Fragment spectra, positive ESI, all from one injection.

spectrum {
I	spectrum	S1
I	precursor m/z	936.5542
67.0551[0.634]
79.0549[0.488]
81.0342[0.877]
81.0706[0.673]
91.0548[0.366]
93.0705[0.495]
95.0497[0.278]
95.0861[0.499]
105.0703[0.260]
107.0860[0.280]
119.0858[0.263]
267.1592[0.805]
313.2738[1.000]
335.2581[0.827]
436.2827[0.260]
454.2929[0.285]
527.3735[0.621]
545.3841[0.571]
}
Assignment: By mass alone: 119.0858 C9H11+, 107.0860 C8H11+, 105.0703 C8H9+, 95.0861 C7H11+, 95.0497 C6H7O+, 93.0705 C7H9+, 91.0548 C7H7+, 81.0706 C6H9+, 81.0342 C5H5O+, 79.0549 C6H7+. Often a marker: 91.0548 (benzyl or tropylium); isomers are possible. CE 27.5.

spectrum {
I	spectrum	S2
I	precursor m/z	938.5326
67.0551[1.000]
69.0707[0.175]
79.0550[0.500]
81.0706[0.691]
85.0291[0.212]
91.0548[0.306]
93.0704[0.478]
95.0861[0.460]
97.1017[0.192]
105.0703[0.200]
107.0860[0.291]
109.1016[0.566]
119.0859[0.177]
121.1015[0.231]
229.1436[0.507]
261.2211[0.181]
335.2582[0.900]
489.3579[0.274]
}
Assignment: By mass alone: 121.1015 C9H13+, 119.0859 C9H11+, 109.1016 C8H13+, 107.0860 C8H11+, 105.0703 C8H9+, 97.1017 C7H13+, 95.0861 C7H11+, 93.0704 C7H9+, 91.0548 C7H7+, 85.0291 C4H5O2+, 81.0706 C6H9+, 79.0550 C6H7+. Often a marker: 91.0548 (benzyl or tropylium); isomers are possible. CE 27.5.

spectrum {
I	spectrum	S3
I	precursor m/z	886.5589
70.0660[0.051]
73.0292[0.047] [C3H5O2+]
73.0657[0.084] [C4H9O+]
87.0448[0.251] [C4H7O2+]
89.0604[1.000] [C4H9O2+]
103.0759[0.874] [C5H11O2+]
117.0915[0.082] [C6H13O2+]
131.0705[0.070] [C6H11O3+]
133.0862[0.590] [C6H13O3+]
147.1018[0.357] [C7H15O3+]
161.1178[0.034]
175.0968[0.051] [C8H15O4+]
177.1125[0.218] [C8H17O4+]
221.1383[0.036]
886.5591[0.033] [precursor]
}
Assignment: Likely formula C39H80O20 ([M+NH4]+, ion C39H84NO20+). Likely class: Organooxygen compounds. CE 27.5.
Structure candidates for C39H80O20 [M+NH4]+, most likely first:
COCCOCCOCCOCCOCCOCCOCCOCCOCCOCCOCCOCCOCCOCCOCCOCCOCCOCCOCCO 0.49
not listed 0.51

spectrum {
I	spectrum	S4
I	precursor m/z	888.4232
79.0550[0.173] [C6H7+]
81.0342[0.158] [C5H5O+]
81.0706[0.378] [C6H9+]
91.0549[0.192] [C7H7+]
93.0705[0.381] [C7H9+]
95.0498[0.202] [C6H7O+]
95.0861[0.203] [C7H11+]
105.0704[0.330] [C8H9+]
107.0860[0.262] [C8H11+]
112.0397[0.305] [C5H6NO2+]
119.0859[0.387] [C9H11+]
121.1015[0.285] [C9H13+]
123.0444[0.187] [C7H7O2+]
133.1014[0.147] [C10H13+]
140.0707[0.634] [C7H10NO2+]
158.0814[0.507] [C7H12NO3+]
176.0919[0.733] [C7H14NO4+]
622.3588[1.000] [C33H52NO10+]
}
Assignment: Tentative composition C42H66NO19+. CE 27.5.

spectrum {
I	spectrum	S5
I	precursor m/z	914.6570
67.0551[0.380] [C5H7+]
81.0706[1.000] [C6H9+]
85.0291[0.298] [C4H5O2+]
91.0549[0.276] [C7H7+]
93.0705[0.564] [C7H9+]
95.0861[0.752] [C7H11+]
97.0289[0.250] [C5H5O2+]
105.0704[0.504] [C8H9+]
107.0860[0.686] [C8H11+]
109.1016[0.572] [C8H13+]
119.0859[0.578] [C9H11+]
121.1015[0.473] [C9H13+]
127.0393[0.291] [C6H7O3+]
149.1327[0.278] [C11H17+]
159.1170[0.242] [C12H15+]
271.2422[0.262] [C20H31+]
411.3107[0.279] [C24H43O5+]
429.3219[0.343] [C24H45O6+]
}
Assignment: Likely formula C50H88O13 ([M+NH4]+, ion C50H92NO13+). CE 27.5.

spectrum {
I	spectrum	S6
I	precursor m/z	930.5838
70.0660[0.055]
73.0292[0.054] [C3H5O2+]
73.0656[0.082] [C4H9O+]
87.0447[0.258] [C4H7O2+]
89.0603[1.000] [C4H9O2+]
103.0759[0.842] [C5H11O2+]
113.0601[0.035]
117.0913[0.095] [C6H13O2+]
131.0705[0.064] [C6H11O3+]
133.0861[0.628] [C6H13O3+]
147.1016[0.374] [C7H15O3+]
175.0964[0.046] [C8H15O4+]
177.1123[0.209] [C8H17O4+]
221.1388[0.034]
}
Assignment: Likely formula C41H84O21 ([M+NH4]+, ion C41H88NO21+). CE 27.5.
Structure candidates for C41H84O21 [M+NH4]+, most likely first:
COCCOCCOCCOCCOCCOCCOCCOCCOCCOCCOCCOCCOCCOCCOCCOCCOCCOCCOCCOCCO 0.49
not listed 0.51

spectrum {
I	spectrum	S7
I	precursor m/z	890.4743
67.0551[0.369] [C5H7+]
79.0550[0.398] [C6H7+]
81.0707[0.379] [C6H9+]
85.0291[0.151] [C4H5O2+]
91.0549[0.287] [C7H7+]
93.0705[0.455] [C7H9+]
95.0862[0.221] [C7H11+]
105.0705[0.198] [C8H9+]
107.0860[0.209] [C8H11+]
121.1016[0.186] [C9H13+]
133.1014[0.358] [C10H13+]
135.1170[0.181] [C10H15+]
161.0963[0.150] [C11H13O+]
215.1800[0.229] [C16H23+]
233.1904[0.266] [C16H25O+]
299.1492[1.000] [C15H23O6+]
307.2269[0.862] [C19H31O3+]
531.3323[0.571] [C31H47O7+]
}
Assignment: Tentative composition C43H72NO18+. CE 27.5.

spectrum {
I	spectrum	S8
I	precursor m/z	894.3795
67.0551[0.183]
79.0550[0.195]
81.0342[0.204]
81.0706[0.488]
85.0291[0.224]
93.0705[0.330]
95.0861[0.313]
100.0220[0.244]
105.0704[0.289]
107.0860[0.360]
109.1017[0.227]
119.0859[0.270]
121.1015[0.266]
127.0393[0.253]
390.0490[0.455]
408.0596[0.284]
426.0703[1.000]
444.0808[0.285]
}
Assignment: By mass alone: 127.0393 C6H7O3+, 121.1015 C9H13+, 119.0859 C9H11+, 109.1017 C8H13+, 107.0860 C8H11+, 105.0704 C8H9+, 95.0861 C7H11+, 93.0705 C7H9+, 85.0291 C4H5O2+, 81.0706 C6H9+, 81.0342 C5H5O+, 79.0550 C6H7+. CE 27.5.

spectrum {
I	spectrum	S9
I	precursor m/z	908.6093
67.0551[0.533] [C5H7+]
79.0550[0.420] [C6H7+]
81.0706[1.000] [C6H9+]
91.0549[0.399] [C7H7+]
93.0705[0.745] [C7H9+]
95.0861[0.819] [C7H11+]
105.0704[0.651] [C8H9+]
107.0860[0.815] [C8H11+]
109.1016[0.612] [C8H13+]
119.0859[0.688] [C9H11+]
121.1015[0.576] [C9H13+]
133.1014[0.339] [C10H13+]
135.1170[0.327] [C10H15+]
147.1170[0.329] [C11H15+]
149.1327[0.317] [C11H17+]
159.1171[0.353] [C12H15+]
161.1327[0.298] [C12H17+]
271.2423[0.331] [C20H31+]
}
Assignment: Likely formula C50H82O13 ([M+NH4]+, ion C50H86NO13+). CE 27.5.

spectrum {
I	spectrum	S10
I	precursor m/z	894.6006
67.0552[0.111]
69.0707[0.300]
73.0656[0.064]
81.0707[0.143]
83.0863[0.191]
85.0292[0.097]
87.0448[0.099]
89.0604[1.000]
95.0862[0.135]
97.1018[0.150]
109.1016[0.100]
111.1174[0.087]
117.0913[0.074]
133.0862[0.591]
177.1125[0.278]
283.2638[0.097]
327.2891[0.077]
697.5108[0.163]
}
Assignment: By mass alone: 133.0862 C6H13O3+, 117.0913 C6H13O2+, 111.1174 C8H15+, 109.1016 C8H13+, 97.1018 C7H13+, 95.0862 C7H11+, 89.0604 C4H9O2+, 87.0448 C4H7O2+, 85.0292 C4H5O2+, 83.0863 C6H11+, 81.0707 C6H9+. Often a marker: 133.0862 (polyethylene glycol unit), 89.0604 (polyethylene glycol unit); isomers are possible. CE 27.5.

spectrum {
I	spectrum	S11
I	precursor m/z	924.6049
67.0551[0.563] [C5H7+]
79.0550[0.556] [C6H7+]
81.0706[1.000] [C6H9+]
91.0548[0.548] [C7H7+]
93.0705[0.899] [C7H9+]
95.0861[0.855] [C7H11+]
105.0704[0.833] [C8H9+]
107.0860[0.747] [C8H11+]
109.1017[0.601] [C8H13+]
119.0859[0.708] [C9H11+]
121.1015[0.565] [C9H13+]
131.0858[0.331] [C10H11+]
133.1013[0.410] [C10H13+]
135.1170[0.324] [C10H15+]
145.1012[0.421] [C11H13+]
147.1170[0.378] [C11H15+]
159.1171[0.394] [C12H15+]
271.2422[0.287] [C20H31+]
}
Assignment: Tentative composition C50H86NO14+. CE 27.5.

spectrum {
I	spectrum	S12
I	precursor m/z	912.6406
67.0551[0.441] [C5H7+]
69.0707[0.262] [C5H9+]
79.0550[0.301] [C6H7+]
81.0706[1.000] [C6H9+]
91.0548[0.312] [C7H7+]
93.0705[0.633] [C7H9+]
95.0861[0.812] [C7H11+]
105.0704[0.548] [C8H9+]
107.0860[0.676] [C8H11+]
109.1016[0.615] [C8H13+]
119.0859[0.568] [C9H11+]
121.1015[0.500] [C9H13+]
135.1170[0.318] [C10H15+]
149.1329[0.277] [C11H17+]
159.1171[0.265] [C12H15+]
161.1329[0.292] [C12H17+]
215.1794[0.305] [C16H23+]
271.2420[0.450] [C20H31+]
}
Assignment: Tentative composition C50H90NO13+. CE 27.5.

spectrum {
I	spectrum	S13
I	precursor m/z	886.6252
67.0551[0.456] [C5H7+]
81.0343[0.292] [C5H5O+]
81.0706[1.000] [C6H9+]
91.0549[0.321] [C7H7+]
93.0705[0.592] [C7H9+]
95.0861[0.880] [C7H11+]
97.0290[0.290] [C5H5O2+]
105.0704[0.541] [C8H9+]
107.0860[0.697] [C8H11+]
109.1016[0.669] [C8H13+]
119.0859[0.586] [C9H11+]
121.1015[0.506] [C9H13+]
147.1170[0.308] [C11H15+]
149.1327[0.312] [C11H17+]
215.1797[0.296] [C16H23+]
239.2372[0.288] [C16H31O+]
271.2423[0.487] [C20H31+]
383.2796[0.309] [C22H39O5+]
}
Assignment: Likely formula C48H84O13 ([M+NH4]+, ion C48H88NO13+). CE 27.5.

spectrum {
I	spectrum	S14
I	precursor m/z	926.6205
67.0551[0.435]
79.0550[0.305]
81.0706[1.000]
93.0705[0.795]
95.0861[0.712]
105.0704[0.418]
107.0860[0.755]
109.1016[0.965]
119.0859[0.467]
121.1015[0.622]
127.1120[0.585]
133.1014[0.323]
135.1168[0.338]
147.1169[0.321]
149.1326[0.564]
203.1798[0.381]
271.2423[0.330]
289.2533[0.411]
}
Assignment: By mass alone: 149.1326 C11H17+, 147.1169 C11H15+, 135.1168 C10H15+, 133.1014 C10H13+, 127.1120 C8H15O+, 121.1015 C9H13+, 119.0859 C9H11+, 109.1016 C8H13+, 107.0860 C8H11+, 105.0704 C8H9+, 95.0861 C7H11+, 93.0705 C7H9+, 81.0706 C6H9+, 79.0550 C6H7+. CE 27.5.

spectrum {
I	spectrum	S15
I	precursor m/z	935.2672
85.0291[0.065] [C4H5O2+]
287.0550[1.000] [C15H11O6+]
449.1083[0.195] [C21H21O11+]
}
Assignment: Tentatively O=c1c(OC2OC(CO)C(O)C(O)C2OC2OC(CO)C(O)C(O)C2OC2OC(CO)C(O)C(O)C2O)c(-c2ccc(O)cc2)oc2cc(OC3OC(CO)C(O)C(O)C3O)cc(O)c12 or a related isomer (C39H50O26, [M+H]+). Likely class: Flavonoids. CE 27.5.

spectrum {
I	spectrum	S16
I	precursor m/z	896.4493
67.0551[0.323] [C5H7+]
69.0343[0.372] [C4H5O+]
81.0706[0.868] [C6H9+]
85.0291[1.000] [C4H5O2+]
93.0705[0.576] [C7H9+]
95.0862[0.698] [C7H11+]
97.0290[0.465] [C5H5O2+]
105.0704[0.513] [C8H9+]
107.0860[0.652] [C8H11+]
109.1017[0.533] [C8H13+]
119.0859[0.534] [C9H11+]
121.1016[0.439] [C9H13+]
127.0393[0.528] [C6H7O3+]
145.0497[0.556] [C6H9O4+]
149.1327[0.315] [C11H17+]
215.1797[0.286] [C16H23+]
249.0607[0.380] [C9H13O8+]
271.2423[0.611] [C20H31+]
}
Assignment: [M+NH4]+ of C41H66O20; probably Nicotianoside XI, C=CC(C)(CCC=C(C)CCC=C(C)CCC=C(C)COC1OC(COC(=O)CC(=O)O)C(O)C(O)C1OC1OC(CO)C(O)C(O)C1O)OC1OC(CO)C(O)C(O)C1O or a near isomer. Likely class: Prenol lipids. CE 27.5.

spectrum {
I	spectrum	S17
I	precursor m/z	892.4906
67.0551[0.622] [C5H7+]
79.0550[0.744] [C6H7+]
81.0706[0.574] [C6H9+]
91.0548[0.431] [C7H7+]
93.0705[0.702] [C7H9+]
95.0861[0.322] [C7H11+]
107.0496[0.286] [C7H7O+]
107.0860[0.315] [C8H11+]
121.1015[0.537] [C9H13+]
135.1170[0.379] [C10H15+]
145.1013[0.385] [C11H13+]
163.1118[0.414] [C11H15O+]
265.1436[0.350] [C15H21O4+]
283.1541[0.872] [C15H23O5+]
301.1647[0.613] [C15H25O6+]
307.2268[0.907] [C19H31O3+]
515.3373[0.686] [C31H47O6+]
533.3478[1.000] [C31H49O7+]
}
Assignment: Tentative composition C43H74NO18+. CE 27.5.

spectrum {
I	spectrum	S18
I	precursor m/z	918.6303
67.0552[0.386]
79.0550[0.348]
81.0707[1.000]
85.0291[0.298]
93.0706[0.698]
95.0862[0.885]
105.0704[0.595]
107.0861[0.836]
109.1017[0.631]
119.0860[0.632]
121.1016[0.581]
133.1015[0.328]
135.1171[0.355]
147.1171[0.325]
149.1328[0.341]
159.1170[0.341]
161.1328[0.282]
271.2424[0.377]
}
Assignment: By mass alone: 161.1328 C12H17+, 159.1170 C12H15+, 149.1328 C11H17+, 147.1171 C11H15+, 135.1171 C10H15+, 133.1015 C10H13+, 121.1016 C9H13+, 119.0860 C9H11+, 109.1017 C8H13+, 107.0861 C8H11+, 105.0704 C8H9+, 95.0862 C7H11+, 93.0706 C7H9+, 85.0291 C4H5O2+, 81.0707 C6H9+, 79.0550 C6H7+. CE 27.5.

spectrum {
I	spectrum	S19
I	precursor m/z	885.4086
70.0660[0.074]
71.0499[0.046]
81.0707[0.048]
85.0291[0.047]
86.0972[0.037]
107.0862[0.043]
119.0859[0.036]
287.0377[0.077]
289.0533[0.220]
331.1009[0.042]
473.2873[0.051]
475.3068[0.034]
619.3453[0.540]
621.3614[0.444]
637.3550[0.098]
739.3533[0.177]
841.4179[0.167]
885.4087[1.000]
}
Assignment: Neutral losses: C6H10O4 to 739.3533. By mass alone: 119.0859 C9H11+, 107.0862 C8H11+, 86.0972 C5H12N+, 85.0291 C4H5O2+, 81.0707 C6H9+, 71.0499 C4H7O+. CE 27.5.

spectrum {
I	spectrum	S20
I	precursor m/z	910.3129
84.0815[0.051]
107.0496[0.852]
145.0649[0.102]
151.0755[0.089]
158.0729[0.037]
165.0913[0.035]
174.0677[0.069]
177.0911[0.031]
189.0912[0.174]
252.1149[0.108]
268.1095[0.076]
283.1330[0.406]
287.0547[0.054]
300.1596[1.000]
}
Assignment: By mass alone: 107.0496 C7H7O+, 84.0815 C5H10N+. CE 27.5.

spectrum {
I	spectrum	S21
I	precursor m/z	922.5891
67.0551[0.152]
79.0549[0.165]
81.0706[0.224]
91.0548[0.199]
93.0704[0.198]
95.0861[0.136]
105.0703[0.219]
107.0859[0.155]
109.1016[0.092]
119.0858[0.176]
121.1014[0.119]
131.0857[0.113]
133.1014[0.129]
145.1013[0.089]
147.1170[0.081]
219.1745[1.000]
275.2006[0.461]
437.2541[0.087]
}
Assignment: By mass alone: 147.1170 C11H15+, 145.1013 C11H13+, 133.1014 C10H13+, 131.0857 C10H11+, 121.1014 C9H13+, 119.0858 C9H11+, 109.1016 C8H13+, 107.0859 C8H11+, 105.0703 C8H9+, 95.0861 C7H11+, 93.0704 C7H9+, 91.0548 C7H7+, 81.0706 C6H9+, 79.0549 C6H7+. Often a marker: 91.0548 (benzyl or tropylium); isomers are possible. CE 27.5.

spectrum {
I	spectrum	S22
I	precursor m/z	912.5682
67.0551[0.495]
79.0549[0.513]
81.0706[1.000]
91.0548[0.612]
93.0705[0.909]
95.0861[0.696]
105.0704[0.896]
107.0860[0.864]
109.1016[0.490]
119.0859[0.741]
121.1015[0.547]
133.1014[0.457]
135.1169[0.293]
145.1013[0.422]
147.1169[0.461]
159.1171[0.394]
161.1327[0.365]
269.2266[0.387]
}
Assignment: By mass alone: 161.1327 C12H17+, 159.1171 C12H15+, 147.1169 C11H15+, 145.1013 C11H13+, 135.1169 C10H15+, 133.1014 C10H13+, 121.1015 C9H13+, 119.0859 C9H11+, 109.1016 C8H13+, 107.0860 C8H11+, 105.0704 C8H9+, 95.0861 C7H11+, 93.0705 C7H9+, 91.0548 C7H7+, 81.0706 C6H9+, 79.0549 C6H7+. Often a marker: 91.0548 (benzyl or tropylium); isomers are possible. CE 27.5.

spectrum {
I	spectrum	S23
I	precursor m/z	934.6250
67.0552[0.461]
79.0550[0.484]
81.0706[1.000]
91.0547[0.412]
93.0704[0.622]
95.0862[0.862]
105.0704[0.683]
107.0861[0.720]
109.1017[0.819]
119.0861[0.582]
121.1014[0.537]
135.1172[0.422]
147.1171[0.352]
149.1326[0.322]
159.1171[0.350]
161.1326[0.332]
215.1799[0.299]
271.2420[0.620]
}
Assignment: By mass alone: 161.1326 C12H17+, 159.1171 C12H15+, 149.1326 C11H17+, 147.1171 C11H15+, 135.1172 C10H15+, 121.1014 C9H13+, 119.0861 C9H11+, 109.1017 C8H13+, 107.0861 C8H11+, 105.0704 C8H9+, 95.0862 C7H11+, 93.0704 C7H9+, 91.0547 C7H7+, 81.0706 C6H9+, 79.0550 C6H7+. Often a marker: 91.0547 (benzyl or tropylium); isomers are possible. CE 27.5.

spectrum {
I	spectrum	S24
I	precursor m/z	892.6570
69.0707[0.042] [C5H9+]
71.0863[0.258] [C5H11+]
73.0656[0.102] [C4H9O+]
83.0862[0.038]
85.1019[0.170] [C6H13+]
87.0447[0.164] [C4H7O2+]
89.0604[1.000] [C4H9O2+]
97.1019[0.046] [C7H13+]
117.0915[0.100] [C6H13O2+]
131.0704[0.034]
133.0862[0.472] [C6H13O3+]
177.1124[0.216] [C8H17O4+]
221.1380[0.037]
285.2793[0.047] [C18H37O2+]
}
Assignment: Tentatively CCCCCCCCCCCCCCOCCOCCOCCOCCOCCOCCOCCOCCOCCOCCOCCOCCOCCOCCOCCO or a related isomer (C44H90O16, [M+NH4]+). CE 27.5.
Structure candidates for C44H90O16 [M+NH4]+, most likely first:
CCCCCCCCCCCCCCOCCOCCOCCOCCOCCOCCOCCOCCOCCOCCOCCOCCOCCOCCOCCO 0.33
not listed 0.67

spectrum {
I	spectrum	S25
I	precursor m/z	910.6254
67.0551[0.481] [C5H7+]
79.0549[0.336] [C6H7+]
81.0706[1.000] [C6H9+]
91.0548[0.282] [C7H7+]
93.0705[0.607] [C7H9+]
95.0861[0.782] [C7H11+]
105.0704[0.510] [C8H9+]
107.0860[0.666] [C8H11+]
109.1016[0.519] [C8H13+]
119.0858[0.517] [C9H11+]
121.1015[0.456] [C9H13+]
133.1013[0.274] [C10H13+]
135.1169[0.240] [C10H15+]
147.1170[0.261] [C11H15+]
149.1326[0.272] [C11H17+]
159.1170[0.257] [C12H15+]
161.1325[0.248] [C12H17+]
271.2421[0.371] [C20H31+]
}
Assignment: Tentative composition C50H88NO13+. CE 27.5.

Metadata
Study organism: Lycium chinense
Mass spectrometer: Q Exactive
Title: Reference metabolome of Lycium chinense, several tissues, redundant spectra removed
